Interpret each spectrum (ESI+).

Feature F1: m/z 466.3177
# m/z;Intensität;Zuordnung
76.038;7;
86.097;8;C5H12N+
119.085;8;C9H11+
120.080;13;
147.118;19;
159.113;9;
161.131;34;C12H17+
177.130;8;
213.163;8;C16H21+
337.251;22;C24H33O+
355.263;13;C24H35O2+
356.260;7;C23H34NO2+
412.282;83;C26H38NO3+ (3 H2O lost)
413.284;10;
414.293;7;
430.294;100;C26H40NO4+ (2 H2O lost)
431.298;19;
448.302;15;C26H42NO5+ (H2O lost)
Interpretation: [M+H]+ of C26H43NO6; a weak lead is glycohyocholic acid, CC(CCC(=O)NCC(=O)O)C1CCC2C3C(O)C(O)C4CC(O)CCC4(C)C3CCC12C or something close to it. Class: Steroids and steroid derivatives. Confidence 0.56. RT 3.1 min.

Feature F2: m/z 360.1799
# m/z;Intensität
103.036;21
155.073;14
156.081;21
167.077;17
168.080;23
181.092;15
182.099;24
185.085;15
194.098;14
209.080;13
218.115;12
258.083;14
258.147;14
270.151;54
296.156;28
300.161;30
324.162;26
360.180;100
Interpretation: Ion formula probably C20H26NO5+. RT 3.2 min.

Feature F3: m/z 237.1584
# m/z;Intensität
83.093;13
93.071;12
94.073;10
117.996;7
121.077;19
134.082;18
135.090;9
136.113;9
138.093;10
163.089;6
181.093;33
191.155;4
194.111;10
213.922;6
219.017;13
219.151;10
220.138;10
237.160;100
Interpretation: Ion formula C13H21N2O2+; adduct and structure open. This scan alone may not settle the call. RT 3.2 min.

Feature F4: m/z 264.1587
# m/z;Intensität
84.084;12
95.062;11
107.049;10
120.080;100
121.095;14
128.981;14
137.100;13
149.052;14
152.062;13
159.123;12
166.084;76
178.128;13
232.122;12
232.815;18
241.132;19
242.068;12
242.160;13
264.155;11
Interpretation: Ion C15H22NO3+, likely [M+H]+ of C15H21NO3; structure open. Some main peaks are unassigned, so the spectrum may be mixed. RT 3.2 min.

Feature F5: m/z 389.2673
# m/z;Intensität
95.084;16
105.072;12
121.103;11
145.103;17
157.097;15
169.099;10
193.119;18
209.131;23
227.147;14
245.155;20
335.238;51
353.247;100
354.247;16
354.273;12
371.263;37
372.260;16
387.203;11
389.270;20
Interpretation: Ion formula C24H37O4+; adduct and structure open. RT 3.3 min.

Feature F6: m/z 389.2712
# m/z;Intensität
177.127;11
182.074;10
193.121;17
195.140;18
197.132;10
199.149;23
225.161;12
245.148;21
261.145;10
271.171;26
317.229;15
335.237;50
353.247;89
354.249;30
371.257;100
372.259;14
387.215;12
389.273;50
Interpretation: Neutral losses: 3 H2O to 335.237. No confident formula. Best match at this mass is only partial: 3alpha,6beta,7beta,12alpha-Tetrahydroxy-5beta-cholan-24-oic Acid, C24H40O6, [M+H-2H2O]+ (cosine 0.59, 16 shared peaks). RT 3.3 min.

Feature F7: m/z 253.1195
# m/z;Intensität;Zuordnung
86.095;14;
86.990;5;
122.020;5;
151.038;4;C8H7O3+
161.133;7;
193.124;4;
197.165;4;
205.167;4;
206.114;5;
207.113;100;C11H15N2O2+ (CH2O2 lost)
208.117;9;
217.085;7;
225.162;4;
234.094;5;
236.104;4;
251.154;4;
253.115;13;C12H17N2O4+ (precursor)
Interpretation: Ion C12H17N2O4+, likely [M+H]+ of C12H16N2O4; structure open. This scan alone may not settle the call. Confidence 0.77. RT 3.3 min.

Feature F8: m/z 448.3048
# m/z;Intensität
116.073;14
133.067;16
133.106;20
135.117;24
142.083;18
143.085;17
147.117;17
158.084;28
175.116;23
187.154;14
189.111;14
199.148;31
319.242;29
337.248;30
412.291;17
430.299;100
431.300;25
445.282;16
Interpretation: Ion formula C26H42NO5+; adduct and structure open. RT 3.3 min.

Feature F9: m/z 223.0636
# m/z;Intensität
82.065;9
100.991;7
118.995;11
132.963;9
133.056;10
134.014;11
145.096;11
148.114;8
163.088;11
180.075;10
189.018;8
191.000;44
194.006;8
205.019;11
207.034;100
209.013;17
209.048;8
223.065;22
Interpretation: Likely siloxane background ion. This scan alone may not settle the call. Confidence 0.93. RT 3.3 min.

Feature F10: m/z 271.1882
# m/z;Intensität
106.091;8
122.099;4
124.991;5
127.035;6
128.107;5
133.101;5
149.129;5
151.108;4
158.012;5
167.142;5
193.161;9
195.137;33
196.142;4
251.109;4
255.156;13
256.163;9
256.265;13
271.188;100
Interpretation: No confident formula. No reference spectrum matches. RT 3.4 min.

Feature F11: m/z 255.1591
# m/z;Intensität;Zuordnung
105.069;5;C8H9+
107.086;8;C8H11+
109.062;6;
109.102;6;
119.088;6;
135.081;7;C9H11O+
139.076;9;C8H11O2+
155.057;9;
167.144;6;
168.143;6;
179.076;7;
181.087;7;
195.138;100;C12H19O2+ (C2H4O2 lost)
196.141;26;
197.105;6;
210.110;6;
237.071;7;
239.145;7;
Interpretation: Ion formula probably C14H23O4+. Confidence 0.81. RT 3.4 min.

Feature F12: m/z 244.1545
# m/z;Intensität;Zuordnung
82.983;10;
85.066;21;C5H9O+
86.096;80;C5H12N+
87.096;10;
98.065;20;
98.083;14;
107.050;10;C7H7O+
113.041;15;
113.059;100;C6H9O2+
113.149;12;
120.078;10;
131.085;9;C10H11+
132.103;25;C6H14NO2+
170.040;11;
198.146;34;
199.152;13;
214.111;12;
223.119;21;
Interpretation: Ion formula C12H22NO4+; adduct and structure open. Class: Carboxylic acids and derivatives. This scan alone may not settle the call. Confidence 0.96. RT 3.4 min.

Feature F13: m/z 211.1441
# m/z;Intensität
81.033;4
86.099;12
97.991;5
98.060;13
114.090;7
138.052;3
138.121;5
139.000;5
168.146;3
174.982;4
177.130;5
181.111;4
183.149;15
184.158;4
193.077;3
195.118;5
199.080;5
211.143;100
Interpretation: [M+H]+ of C11H18N2O2; a weak lead is Cyclo(proline-leucine), CC(C)CC1NC(=O)C2CCCN2C1=O or something close to it. RT 3.5 min.

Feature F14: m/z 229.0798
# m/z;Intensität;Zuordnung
116.070;4;
132.006;6;
167.069;6;
168.084;9;
169.077;9;
181.078;14;
181.129;5;
186.036;6;C11H8NS+ (C2H5N lost)
195.092;25;C13H11N2+ (H2S lost)
196.100;31;C13H12N2+•
211.131;7;
212.048;9;
213.047;9;C12H9N2S+ (CH4 lost)
214.055;68;C12H10N2S+•
215.057;8;
226.094;5;
227.105;5;
229.079;100;C13H13N2S+ (precursor)
Interpretation: Ion C13H13N2S+, likely [M+H]+ of C13H12N2S; structure open. This scan alone may not settle the call. Confidence 0.76. RT 3.5 min.

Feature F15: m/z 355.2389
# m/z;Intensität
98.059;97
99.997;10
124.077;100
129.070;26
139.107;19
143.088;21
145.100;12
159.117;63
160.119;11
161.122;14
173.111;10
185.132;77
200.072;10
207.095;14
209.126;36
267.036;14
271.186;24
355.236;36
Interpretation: Ion C22H31N2O2+, likely [M+H]+ of C22H30N2O2; structure open. RT 3.5 min.

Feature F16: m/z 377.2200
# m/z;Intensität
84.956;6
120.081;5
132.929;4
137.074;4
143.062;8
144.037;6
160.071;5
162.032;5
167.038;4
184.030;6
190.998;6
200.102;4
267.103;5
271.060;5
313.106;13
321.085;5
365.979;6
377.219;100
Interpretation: Ion formula probably C22H30N2NaO2+. This ion alone may not settle the call. RT 3.6 min.

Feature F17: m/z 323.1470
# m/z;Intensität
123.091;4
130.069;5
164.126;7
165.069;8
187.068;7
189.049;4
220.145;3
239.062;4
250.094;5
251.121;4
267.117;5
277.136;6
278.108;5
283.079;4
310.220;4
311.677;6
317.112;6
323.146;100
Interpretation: Ion formula probably C15H24NaO6+. This ion alone may not settle the call. RT 3.7 min.

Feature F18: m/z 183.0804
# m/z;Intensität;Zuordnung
87.055;4;
88.921;3;
105.034;100;C7H5O+ benzoyl
106.035;4;
108.000;4;
113.982;5;
114.093;4;
124.039;4;
141.959;7;
147.118;4;
155.120;14;
155.981;4;
159.965;6;
170.032;5;
183.079;86;C13H11O+ (precursor)
Interpretation: [M+H]+ of C13H10O, probably Benzophenone, O=C(c1ccccc1)c1ccccc1. Class: Benzene and substituted derivatives. This scan alone may not settle the call. Confidence 0.87. RT 3.8 min.
Ranked candidates for C13H10O [M+H]+: 87% Benzophenone, O=C(c1ccccc1)c1ccccc1; 13% none of these

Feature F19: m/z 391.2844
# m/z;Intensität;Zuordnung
117.072;9;
119.084;7;
121.100;6;C9H13+
145.099;6;
161.133;11;C12H17+
165.126;11;
181.124;7;
185.132;9;C14H17+
211.156;7;
213.165;9;
231.172;7;
337.256;41;
338.263;8;
355.263;100;C24H35O2+ (2 H2O lost)
356.268;23;
373.274;49;C24H37O3+ (H2O lost)
374.275;10;
391.284;7;C24H39O4+ (precursor)
Interpretation: Ion formula C24H39O4+; adduct and structure open. Class: Steroids and steroid derivatives. This scan alone may not settle the call. Confidence 0.98. RT 3.8 min.

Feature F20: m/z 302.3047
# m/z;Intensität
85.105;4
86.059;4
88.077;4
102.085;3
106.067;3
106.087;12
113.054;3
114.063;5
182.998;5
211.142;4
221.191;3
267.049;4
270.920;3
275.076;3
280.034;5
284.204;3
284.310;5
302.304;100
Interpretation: Ion formula C18H40NO2+; adduct and structure open. RT 3.9 min.

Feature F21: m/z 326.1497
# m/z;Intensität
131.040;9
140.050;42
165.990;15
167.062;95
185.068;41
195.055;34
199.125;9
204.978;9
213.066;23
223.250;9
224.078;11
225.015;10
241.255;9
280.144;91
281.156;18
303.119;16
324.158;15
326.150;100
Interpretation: Ion C18H20N3O3+, likely [M+H]+ of C18H19N3O3; structure open. RT 4.0 min.

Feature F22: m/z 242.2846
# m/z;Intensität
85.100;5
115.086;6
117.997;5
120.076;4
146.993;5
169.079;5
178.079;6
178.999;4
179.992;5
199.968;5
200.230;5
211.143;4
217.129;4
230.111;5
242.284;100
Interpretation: Ion formula probably C16H36N+. RT 4.5 min.

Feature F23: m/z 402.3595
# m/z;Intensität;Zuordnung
283.264;100;C18H35O2+
284.267;11;
402.359;94;C23H48NO4+ (precursor)
Interpretation: Ion formula probably C23H48NO4+. This scan alone may not settle the call. Confidence 0.75. RT 4.7 min.

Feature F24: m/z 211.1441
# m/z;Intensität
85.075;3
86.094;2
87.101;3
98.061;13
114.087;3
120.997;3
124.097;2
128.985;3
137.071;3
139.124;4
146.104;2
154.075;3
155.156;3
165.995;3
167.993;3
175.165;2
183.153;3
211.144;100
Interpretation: Ion formula C11H19N2O2+; adduct and structure open. RT 5.1 min.

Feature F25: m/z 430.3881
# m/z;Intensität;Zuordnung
311.295;89;C20H39O2+
312.297;14;
430.390;100;C25H52NO4+ (precursor)
Interpretation: Ion formula C25H52NO4+; adduct and structure open. This scan alone may not settle the call. Confidence 0.96. RT 5.4 min.
Ranked candidates for C25H52NO4 [M]+: 35% bis(2-hydroxyethyl)-methyl-(2-octadecanoyloxyethyl)azanium, CCCCCCCCCCCCCCCCCC(=O)OCC[N+](C)(CCO)CCO; 65% none of these

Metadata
Study organism: Homo sapiens
MS platform: maXis
This injection: strain: Acinetobacter radioresistens SK82; extract: SPE, 100% methanol elution; material: culture supernatant; medium: reinforced clostridial medium; setting: aerobic; method: C18 reverse phase, positive ESI, maXis Impact HD
Title: HMP cultures full set
